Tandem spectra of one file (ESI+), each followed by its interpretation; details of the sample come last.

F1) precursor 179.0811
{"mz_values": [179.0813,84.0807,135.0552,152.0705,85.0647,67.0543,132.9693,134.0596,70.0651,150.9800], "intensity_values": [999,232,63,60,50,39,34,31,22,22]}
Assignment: Mass differences fit HCN to 152.0705, CH3NO to 134.0596. The ion is C9H11N2O2+. Retention time: 2.1 min.

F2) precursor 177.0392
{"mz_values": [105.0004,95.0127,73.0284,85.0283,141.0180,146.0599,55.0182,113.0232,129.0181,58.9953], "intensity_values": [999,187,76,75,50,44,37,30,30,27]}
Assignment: C6H9O6+; most likely C6H8O6 as [M+H]+. No structure assigned. Much of the strong signal is not assigned to this ion. Retention time: 2.5 min.

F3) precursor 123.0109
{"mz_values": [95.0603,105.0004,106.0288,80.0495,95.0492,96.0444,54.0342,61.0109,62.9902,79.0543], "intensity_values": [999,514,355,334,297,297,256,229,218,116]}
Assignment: Mass differences fit H2O to 105.0004, C2H4O2 to 62.9902. C3H7O3S+; most likely C3H6O3S as [M+H]+. No structure assigned. Retention time: 2.2 min.

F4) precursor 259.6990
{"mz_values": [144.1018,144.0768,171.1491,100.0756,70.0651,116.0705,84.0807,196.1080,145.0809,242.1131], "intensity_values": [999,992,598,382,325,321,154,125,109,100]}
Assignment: No formula scored well. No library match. Retention time: 1.7 min.

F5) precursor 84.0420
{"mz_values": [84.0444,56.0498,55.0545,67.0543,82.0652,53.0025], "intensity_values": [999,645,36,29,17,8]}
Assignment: No formula scored well. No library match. Retention time: 1.5 min.

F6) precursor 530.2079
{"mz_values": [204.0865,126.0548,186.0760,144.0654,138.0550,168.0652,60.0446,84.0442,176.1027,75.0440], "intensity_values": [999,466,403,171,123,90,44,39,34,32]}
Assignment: C20H36NO15+; most likely C20H35NO15 as [M+H]+. No structure assigned. Confidence 0.97. Retention time: 2.5 min.
Ranked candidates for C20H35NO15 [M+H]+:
Glycan A-Trisaccharide, CC(=O)NC1C(OC2C(O)C(CO)OC(O)C2OC2OC(C)C(O)C(O)C2O)OC(CO)C(O)C1O 21%
globo-H, CC(=O)NC1C(O)OC(CO)C(O)C1OC1OC(CO)C(O)C(O)C1OC1OC(C)C(O)C(O)C1O 10%
Glycan Le-X Trisaccharide, CC(=O)NC1C(O)OC(CO)C(OC2OC(CO)C(O)C(O)C2O)C1OC1OC(C)C(O)C(O)C1O 5%
Glycan Le-A Trisaccharide, CC(=O)NC1C(O)OC(CO)C(OC2OC(C)C(O)C(O)C2O)C1OC1OC(CO)C(O)C(O)C1O 4%
none of these 60%

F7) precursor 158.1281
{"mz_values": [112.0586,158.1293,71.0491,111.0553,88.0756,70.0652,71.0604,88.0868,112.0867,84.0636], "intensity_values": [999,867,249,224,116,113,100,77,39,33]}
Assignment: Ion formula probably C7H16N3O+. A better scan would help confirm this. Retention time: 2.0 min.

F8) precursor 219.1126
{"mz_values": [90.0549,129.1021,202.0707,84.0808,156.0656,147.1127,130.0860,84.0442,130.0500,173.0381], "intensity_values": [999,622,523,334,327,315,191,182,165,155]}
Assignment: C12H15N2O2+; most likely C12H14N2O2 as [M+H]+. No structure assigned. Retention time: 2.4 min.

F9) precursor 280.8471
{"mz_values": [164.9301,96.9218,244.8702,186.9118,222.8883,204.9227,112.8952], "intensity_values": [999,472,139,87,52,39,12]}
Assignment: Reads as inorganic or metal-containing ion. Confidence 0.80. Retention time: 1.5 min.

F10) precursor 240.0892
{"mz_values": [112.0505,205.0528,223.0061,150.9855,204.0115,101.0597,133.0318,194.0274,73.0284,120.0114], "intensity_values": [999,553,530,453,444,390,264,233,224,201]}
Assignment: Mass differences fit H2O + NH3 to 205.0528. Small ions: 112.0505 C4H6N3O+, 101.0597 C5H9O2+, 73.0284 C3H5O2+. No formula scored well. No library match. Retention time: 2.0 min.

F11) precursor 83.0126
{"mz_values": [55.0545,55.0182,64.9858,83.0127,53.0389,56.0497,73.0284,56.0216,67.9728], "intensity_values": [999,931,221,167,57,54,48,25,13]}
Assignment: Mass differences fit CO to 55.0182. The ion is C4H3O2+. Retention time: 2.4 min.

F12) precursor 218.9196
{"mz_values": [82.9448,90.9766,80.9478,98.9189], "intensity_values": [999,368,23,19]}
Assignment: Ion formula probably C3HCl2F3NaO2+. Confidence 0.58. Retention time: 1.5 min.
Ranked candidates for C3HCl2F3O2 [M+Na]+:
dichloromethyl 2,2,2-trifluoroacetate, O=C(OC(Cl)Cl)C(F)(F)F 36%
none of these 64%

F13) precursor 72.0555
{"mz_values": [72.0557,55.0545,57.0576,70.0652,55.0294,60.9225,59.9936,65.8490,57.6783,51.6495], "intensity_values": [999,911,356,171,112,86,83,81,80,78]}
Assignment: Mass differences fit NH3 to 55.0294. Ion formula probably C2H6N3+. A better scan would help confirm this. Retention time: 1.7 min.

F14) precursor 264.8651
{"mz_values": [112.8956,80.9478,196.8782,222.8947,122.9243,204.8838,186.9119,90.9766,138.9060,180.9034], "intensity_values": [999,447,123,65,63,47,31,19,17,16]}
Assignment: Reads as inorganic or metal-containing ion. Confidence 0.65. Retention time: 1.5 min.

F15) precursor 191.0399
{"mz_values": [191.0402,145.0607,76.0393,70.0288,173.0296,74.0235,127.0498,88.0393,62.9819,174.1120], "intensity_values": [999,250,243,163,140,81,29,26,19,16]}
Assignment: Mass differences fit H2O to 173.0296. No formula scored well. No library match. Retention time: 1.6 min.

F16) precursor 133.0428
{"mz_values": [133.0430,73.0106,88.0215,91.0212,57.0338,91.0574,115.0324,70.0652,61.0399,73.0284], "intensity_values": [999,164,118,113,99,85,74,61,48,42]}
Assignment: Mass differences fit H2O to 115.0324, CH3NO to 88.0215. C4H9N2OS+; most likely C4H8N2OS as [M+H]+. No structure assigned. Confidence 0.72. Retention time: 2.0 min.
Ranked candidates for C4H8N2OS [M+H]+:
2-oxopropyl carbamimidothioate, CC(=O)CSC(=N)N 12%
(2-amino-4,5-dihydro-1,3-thiazol-4-yl)methanol, NC1=NC(CO)CS1 4%
CC1SC(N)=NC1O (in silico) 3%
none of these 81%

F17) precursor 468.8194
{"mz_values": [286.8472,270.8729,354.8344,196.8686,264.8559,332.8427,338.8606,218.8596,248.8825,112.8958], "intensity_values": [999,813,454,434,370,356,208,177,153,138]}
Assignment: Reads as inorganic or metal-containing ion. Confidence 0.65. Retention time: 1.4 min.

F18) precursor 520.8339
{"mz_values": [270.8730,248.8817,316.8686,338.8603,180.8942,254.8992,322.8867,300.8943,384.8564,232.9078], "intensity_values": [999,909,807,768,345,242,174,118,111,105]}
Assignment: Reads as inorganic or metal-containing ion. Confidence 0.80. Retention time: 1.4 min.

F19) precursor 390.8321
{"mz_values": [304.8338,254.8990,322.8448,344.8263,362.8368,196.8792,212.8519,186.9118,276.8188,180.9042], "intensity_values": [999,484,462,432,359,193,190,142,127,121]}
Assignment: Reads as inorganic or metal-containing ion. Confidence 0.80. Retention time: 1.4 min.

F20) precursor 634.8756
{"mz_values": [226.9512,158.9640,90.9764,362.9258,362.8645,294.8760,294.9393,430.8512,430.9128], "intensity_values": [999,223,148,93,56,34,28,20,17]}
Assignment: Reads as inorganic or metal-containing ion. Confidence 0.80. Retention time: 1.4 min.

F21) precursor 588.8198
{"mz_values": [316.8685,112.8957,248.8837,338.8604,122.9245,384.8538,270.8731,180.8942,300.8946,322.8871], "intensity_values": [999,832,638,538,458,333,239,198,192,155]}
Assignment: Reads as inorganic or metal-containing ion. Confidence 0.80. Retention time: 1.4 min.

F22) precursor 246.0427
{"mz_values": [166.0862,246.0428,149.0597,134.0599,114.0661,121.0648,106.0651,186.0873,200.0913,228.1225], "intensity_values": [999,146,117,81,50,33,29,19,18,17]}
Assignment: Mass differences fit SO3 to 166.0862. Ion formula probably C9H12NO5S+. Confidence 0.78. Retention time: 2.5 min.

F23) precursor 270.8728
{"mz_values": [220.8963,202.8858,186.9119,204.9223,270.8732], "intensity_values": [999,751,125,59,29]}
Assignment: Reads as inorganic or metal-containing ion. Confidence 0.80. Retention time: 1.4 min.

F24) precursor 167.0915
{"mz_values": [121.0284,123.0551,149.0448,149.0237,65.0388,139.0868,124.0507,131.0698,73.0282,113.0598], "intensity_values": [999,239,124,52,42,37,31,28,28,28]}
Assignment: Small ions: 123.0551 C6H7N2O+. No formula scored well. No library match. Retention time: 2.0 min.

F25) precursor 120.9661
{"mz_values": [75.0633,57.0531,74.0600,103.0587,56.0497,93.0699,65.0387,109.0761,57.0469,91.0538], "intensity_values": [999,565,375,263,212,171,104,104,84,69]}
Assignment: No formula scored well. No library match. Retention time: 1.6 min.

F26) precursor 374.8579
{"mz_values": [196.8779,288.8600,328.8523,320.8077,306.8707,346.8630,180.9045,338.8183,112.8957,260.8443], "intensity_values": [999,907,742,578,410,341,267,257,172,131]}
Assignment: Reads as inorganic or metal-containing ion. Confidence 0.65. Retention time: 1.4 min.

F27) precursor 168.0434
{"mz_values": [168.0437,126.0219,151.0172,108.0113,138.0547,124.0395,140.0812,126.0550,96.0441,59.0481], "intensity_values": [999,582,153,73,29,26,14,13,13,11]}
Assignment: Mass differences fit NH3 to 151.0172. [M+H]+ of C3H9N3O3S, probably 2-carbamimidamidoethanesulfonic acid, N=C(N)NCCS(=O)(=O)O. Likely class: Organic sulfonic acids and derivatives. Confidence 0.71. Retention time: 1.7 min.
Ranked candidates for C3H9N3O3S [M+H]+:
2-carbamimidamidoethanesulfonic acid, N=C(N)NCCS(=O)(=O)O 71%
none of these 29%

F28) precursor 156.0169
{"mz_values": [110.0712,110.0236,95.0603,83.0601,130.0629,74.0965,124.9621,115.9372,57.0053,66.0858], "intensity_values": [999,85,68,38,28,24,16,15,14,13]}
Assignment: Small ions: 110.0236 C5H4NO2+. No formula scored well. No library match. Retention time: 1.7 min.

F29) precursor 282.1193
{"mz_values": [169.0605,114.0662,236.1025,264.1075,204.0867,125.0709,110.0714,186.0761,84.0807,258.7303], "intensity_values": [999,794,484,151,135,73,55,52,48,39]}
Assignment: Ion formula probably C10H20NO8+. A better scan would help confirm this. Retention time: 2.3 min.

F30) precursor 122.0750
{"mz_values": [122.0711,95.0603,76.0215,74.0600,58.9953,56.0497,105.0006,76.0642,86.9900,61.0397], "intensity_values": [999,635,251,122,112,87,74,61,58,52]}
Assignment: No formula scored well. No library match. Retention time: 1.6 min.

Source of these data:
Sample origin: Homo sapiens
Sample: treatment: smokers; material: urine; method: LC-MS/MS positive, data-dependent MS2 setting IE1
Project: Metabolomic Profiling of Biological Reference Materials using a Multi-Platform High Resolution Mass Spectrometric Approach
Tags: Metabolomics, Biofluid
Repository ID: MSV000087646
